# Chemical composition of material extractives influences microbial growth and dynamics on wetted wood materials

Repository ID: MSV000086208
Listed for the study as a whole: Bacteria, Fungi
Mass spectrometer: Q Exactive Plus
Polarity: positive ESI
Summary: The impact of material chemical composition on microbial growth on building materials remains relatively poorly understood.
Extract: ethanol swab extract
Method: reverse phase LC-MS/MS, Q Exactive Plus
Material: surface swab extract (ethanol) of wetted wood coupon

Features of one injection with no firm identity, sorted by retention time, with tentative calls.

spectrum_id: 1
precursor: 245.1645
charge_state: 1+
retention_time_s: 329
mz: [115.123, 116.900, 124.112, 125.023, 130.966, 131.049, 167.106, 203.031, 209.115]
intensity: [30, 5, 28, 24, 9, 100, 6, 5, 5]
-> By mass alone: 115.123 C6H15N2+.

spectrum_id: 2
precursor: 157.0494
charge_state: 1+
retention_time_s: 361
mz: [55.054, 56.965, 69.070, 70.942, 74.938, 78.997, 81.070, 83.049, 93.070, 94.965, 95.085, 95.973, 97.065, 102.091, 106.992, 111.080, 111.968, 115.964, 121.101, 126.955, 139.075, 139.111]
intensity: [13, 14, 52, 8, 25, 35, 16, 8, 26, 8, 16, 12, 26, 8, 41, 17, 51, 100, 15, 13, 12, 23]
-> By mass alone: 69.070 C5H9+, 55.054 C4H7+.

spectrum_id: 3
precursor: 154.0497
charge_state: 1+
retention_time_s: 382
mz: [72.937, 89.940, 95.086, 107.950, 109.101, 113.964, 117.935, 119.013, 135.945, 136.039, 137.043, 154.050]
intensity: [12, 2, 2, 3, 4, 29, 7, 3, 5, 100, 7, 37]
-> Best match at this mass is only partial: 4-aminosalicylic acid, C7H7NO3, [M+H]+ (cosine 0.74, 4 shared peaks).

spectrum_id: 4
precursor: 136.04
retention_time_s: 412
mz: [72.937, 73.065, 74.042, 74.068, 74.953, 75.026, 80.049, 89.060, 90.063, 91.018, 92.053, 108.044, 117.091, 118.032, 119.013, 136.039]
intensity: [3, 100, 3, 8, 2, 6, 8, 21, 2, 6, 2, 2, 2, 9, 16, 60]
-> Unassigned.

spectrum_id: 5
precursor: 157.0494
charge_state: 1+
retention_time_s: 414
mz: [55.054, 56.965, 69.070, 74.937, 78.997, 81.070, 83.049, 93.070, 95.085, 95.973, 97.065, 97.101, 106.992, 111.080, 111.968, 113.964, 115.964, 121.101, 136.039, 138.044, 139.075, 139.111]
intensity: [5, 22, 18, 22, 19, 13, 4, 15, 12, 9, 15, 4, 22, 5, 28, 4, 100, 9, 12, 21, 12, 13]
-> By mass alone: 69.070 C5H9+, 55.054 C4H7+.

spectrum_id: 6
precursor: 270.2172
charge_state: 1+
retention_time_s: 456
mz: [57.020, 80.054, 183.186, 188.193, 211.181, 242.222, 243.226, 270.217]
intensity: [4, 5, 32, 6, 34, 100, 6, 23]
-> Not annotated.

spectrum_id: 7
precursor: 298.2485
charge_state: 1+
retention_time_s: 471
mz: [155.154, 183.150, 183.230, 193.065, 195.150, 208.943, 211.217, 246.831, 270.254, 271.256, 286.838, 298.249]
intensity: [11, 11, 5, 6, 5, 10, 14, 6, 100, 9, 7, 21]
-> By mass alone: 155.154 C9H19N2+.

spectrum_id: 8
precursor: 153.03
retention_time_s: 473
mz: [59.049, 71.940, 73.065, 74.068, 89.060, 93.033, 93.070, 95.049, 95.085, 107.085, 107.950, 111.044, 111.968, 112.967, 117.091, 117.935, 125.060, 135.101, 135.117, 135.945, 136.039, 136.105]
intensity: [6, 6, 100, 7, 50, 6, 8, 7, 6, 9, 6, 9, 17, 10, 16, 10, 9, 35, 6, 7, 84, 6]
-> By mass alone: 89.060 C4H9O2+, 59.049 C3H7O+. Commonly read as 89.060 (polyethylene glycol unit), though other structures fit.

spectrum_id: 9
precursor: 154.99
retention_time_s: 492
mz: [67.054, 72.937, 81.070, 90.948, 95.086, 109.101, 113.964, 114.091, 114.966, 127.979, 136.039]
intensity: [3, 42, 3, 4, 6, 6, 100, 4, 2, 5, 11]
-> Probably not a sample metabolite as such: iron adduct ion, FeC4H7N2O+.

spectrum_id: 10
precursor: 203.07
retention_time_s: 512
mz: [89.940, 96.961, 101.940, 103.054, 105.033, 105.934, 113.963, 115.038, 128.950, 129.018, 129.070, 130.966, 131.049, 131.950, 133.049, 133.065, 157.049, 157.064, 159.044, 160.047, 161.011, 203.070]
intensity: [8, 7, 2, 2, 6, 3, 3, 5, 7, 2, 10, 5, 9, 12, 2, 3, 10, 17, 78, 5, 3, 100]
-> Not annotated.

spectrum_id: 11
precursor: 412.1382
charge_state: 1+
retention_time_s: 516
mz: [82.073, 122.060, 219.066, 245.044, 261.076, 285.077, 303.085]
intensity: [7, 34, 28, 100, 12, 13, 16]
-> Unassigned.

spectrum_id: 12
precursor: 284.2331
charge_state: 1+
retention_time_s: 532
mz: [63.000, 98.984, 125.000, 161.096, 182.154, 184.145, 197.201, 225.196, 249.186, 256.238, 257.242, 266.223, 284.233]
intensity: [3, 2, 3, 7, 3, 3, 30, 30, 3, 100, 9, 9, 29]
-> Unknown.

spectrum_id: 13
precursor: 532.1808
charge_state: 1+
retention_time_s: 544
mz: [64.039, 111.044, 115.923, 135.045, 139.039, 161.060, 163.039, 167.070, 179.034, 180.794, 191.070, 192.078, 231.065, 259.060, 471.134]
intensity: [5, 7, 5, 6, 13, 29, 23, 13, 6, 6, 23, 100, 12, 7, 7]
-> Unassigned.

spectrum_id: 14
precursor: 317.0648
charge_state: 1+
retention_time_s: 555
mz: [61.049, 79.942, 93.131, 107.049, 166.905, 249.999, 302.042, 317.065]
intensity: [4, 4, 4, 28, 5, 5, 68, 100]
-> Unassigned.

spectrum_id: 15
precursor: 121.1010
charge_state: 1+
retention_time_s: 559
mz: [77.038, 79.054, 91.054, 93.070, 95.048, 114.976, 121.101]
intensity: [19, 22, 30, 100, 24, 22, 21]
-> No annotation.

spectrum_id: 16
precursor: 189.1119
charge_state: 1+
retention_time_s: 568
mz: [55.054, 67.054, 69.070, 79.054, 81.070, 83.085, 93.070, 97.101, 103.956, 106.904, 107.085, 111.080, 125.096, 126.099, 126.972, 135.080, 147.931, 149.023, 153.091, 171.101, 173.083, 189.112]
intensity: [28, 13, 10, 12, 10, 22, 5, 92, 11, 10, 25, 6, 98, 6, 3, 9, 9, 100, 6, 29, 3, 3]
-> By mass alone: 97.101 C7H13+, 83.085 C6H11+, 69.070 C5H9+, 55.054 C4H7+.

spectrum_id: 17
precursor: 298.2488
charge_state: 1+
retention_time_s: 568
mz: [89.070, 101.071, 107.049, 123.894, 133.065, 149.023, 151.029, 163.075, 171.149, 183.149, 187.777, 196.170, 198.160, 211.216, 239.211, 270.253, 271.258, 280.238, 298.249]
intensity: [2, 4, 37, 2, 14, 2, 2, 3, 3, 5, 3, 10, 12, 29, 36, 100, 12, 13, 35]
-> Unassigned.

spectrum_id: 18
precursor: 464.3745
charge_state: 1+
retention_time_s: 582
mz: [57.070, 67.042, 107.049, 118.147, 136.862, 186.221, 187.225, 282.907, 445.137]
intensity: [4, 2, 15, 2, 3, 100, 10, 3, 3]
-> Unassigned.

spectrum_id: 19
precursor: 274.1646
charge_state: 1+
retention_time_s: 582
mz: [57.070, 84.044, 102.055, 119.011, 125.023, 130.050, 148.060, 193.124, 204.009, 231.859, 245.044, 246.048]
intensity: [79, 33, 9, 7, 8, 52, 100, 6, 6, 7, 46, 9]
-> By mass alone: 102.055 C4H8NO2+, 57.070 C4H9+.

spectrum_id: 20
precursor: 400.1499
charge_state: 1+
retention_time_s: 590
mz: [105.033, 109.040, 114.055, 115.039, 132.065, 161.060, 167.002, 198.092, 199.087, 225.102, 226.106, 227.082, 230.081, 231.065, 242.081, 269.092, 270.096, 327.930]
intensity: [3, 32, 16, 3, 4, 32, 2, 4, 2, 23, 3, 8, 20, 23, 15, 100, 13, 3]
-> Not annotated.

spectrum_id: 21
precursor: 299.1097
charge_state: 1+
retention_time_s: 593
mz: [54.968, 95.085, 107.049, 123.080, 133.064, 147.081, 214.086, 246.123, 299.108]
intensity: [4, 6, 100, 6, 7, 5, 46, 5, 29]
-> Unassigned.

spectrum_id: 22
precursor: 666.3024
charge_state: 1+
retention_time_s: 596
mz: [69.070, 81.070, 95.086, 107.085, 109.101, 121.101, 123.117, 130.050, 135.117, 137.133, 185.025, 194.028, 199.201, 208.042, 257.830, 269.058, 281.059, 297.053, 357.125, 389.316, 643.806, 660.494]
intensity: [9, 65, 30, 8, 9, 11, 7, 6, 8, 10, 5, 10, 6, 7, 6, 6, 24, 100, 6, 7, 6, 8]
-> By mass alone: 137.133 C10H17+, 69.070 C5H9+.
